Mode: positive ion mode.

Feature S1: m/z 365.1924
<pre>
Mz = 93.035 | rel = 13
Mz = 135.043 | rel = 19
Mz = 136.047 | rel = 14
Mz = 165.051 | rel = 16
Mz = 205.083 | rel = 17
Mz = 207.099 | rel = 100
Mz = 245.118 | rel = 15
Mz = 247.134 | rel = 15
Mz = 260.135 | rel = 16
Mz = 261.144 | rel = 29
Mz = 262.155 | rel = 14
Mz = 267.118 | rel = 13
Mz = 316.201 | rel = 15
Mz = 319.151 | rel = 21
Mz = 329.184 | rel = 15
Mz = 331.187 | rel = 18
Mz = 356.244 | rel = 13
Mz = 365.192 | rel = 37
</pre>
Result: Ion C18H30NaO6+, likely [M+Na]+ of C18H30O6; structure open. This scan alone may not settle the call. Elutes at 201 s.
Peak assignments: 93.035: C6H5O+; 165.051: C7H10NaO3+; 205.083: C10H14NaO3+; 207.099: C10H16NaO3+; 245.118: C15H17O3+; 247.134: C15H19O3+; 261.144: C14H22NaO3+; 267.118: C12H20NaO5+ (loss of C6H10O); 319.151: C16H24NaO5+ (loss of C2H6O); 365.192: precursor

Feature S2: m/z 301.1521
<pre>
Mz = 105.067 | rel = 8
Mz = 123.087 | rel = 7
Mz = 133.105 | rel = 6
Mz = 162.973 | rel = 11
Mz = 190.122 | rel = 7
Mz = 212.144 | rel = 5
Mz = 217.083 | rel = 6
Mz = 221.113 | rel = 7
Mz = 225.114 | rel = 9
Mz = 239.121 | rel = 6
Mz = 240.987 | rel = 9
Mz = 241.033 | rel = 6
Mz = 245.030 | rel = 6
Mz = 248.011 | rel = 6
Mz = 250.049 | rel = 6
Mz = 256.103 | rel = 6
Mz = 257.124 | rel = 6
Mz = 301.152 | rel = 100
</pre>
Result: Best ion formula, uncertain: C15H22N2NaO3+. Elutes at 173 s.

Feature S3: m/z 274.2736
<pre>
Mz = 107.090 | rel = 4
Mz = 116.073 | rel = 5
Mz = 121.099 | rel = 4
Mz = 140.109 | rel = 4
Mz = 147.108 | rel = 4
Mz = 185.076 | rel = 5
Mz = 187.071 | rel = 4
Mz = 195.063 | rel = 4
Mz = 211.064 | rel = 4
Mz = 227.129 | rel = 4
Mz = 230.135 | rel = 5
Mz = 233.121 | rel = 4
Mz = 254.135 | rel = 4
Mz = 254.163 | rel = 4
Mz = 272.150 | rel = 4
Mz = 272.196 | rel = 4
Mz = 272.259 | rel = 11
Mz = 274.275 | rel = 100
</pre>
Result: Best ion formula, uncertain: C16H36NO2+. Elutes at 198 s.

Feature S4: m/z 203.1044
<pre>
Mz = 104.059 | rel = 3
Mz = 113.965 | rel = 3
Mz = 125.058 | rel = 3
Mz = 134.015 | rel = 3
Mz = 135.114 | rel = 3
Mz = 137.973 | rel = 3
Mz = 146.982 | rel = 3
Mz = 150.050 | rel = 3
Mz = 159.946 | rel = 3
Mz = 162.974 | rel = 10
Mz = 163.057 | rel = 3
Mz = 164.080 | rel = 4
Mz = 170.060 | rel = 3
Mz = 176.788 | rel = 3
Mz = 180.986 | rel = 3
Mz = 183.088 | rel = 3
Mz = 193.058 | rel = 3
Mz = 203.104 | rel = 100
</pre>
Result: Composition C11H16NaO2+; not identified further. Another ion of the same compound would help confirm this. Elutes at 190 s.

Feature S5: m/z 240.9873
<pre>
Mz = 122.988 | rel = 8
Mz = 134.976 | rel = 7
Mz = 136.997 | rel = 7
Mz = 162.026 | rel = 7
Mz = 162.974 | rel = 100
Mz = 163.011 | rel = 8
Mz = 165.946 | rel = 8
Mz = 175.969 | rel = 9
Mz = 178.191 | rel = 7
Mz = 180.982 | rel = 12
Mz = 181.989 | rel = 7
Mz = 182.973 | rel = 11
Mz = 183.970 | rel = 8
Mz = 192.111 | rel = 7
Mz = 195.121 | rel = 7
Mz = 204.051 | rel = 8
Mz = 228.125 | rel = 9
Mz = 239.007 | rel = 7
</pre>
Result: Reads as inorganic or metal-containing ion. This scan alone may not settle the call. Elutes at 94 s.

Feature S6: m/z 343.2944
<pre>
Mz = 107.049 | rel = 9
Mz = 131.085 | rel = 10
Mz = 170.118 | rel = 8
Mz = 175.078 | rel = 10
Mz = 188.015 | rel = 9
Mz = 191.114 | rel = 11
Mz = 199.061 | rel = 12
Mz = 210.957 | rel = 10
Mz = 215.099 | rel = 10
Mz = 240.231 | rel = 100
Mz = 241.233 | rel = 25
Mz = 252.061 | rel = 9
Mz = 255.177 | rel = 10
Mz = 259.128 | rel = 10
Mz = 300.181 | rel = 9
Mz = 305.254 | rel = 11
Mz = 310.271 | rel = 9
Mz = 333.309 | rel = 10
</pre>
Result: Best ion formula, uncertain: C19H39N2O3+. Elutes at 192 s.
Peak assignments: 107.049: C7H7O+; 131.085: C10H11+; 170.118: C9H16NO2+; 240.231: C15H30NO+

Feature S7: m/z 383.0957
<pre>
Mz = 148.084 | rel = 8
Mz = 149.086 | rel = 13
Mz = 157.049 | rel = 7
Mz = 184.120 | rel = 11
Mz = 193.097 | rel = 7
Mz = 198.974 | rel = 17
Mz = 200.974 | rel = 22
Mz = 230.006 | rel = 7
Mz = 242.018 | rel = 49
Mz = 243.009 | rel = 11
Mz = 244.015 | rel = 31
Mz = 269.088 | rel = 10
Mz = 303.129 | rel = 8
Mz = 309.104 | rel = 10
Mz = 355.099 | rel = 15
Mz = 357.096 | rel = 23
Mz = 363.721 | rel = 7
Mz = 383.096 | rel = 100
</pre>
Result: Composition C17H24BrN2O3+; not identified further. This scan alone may not settle the call. Elutes at 180 s.

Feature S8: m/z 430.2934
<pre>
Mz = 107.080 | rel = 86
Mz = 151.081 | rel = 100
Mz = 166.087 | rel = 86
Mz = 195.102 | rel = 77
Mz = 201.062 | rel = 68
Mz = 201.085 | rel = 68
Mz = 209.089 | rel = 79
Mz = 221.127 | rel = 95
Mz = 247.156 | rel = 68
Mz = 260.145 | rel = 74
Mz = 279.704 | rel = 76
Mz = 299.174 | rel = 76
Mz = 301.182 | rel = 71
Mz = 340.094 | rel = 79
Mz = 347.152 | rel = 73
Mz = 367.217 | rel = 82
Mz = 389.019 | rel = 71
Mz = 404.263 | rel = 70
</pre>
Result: Best ion formula, uncertain: C26H40NO4+. This scan alone may not settle the call. Much of the strong signal is not assigned to this ion. Elutes at 175 s.

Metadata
Sample origin: Cyanobacteria
MS platform: maXis
Preparation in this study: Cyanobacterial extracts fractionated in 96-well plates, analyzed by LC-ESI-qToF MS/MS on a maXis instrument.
Method: LC-ESI-qToF MS/MS, maXis
Dataset: Cyanobacteria
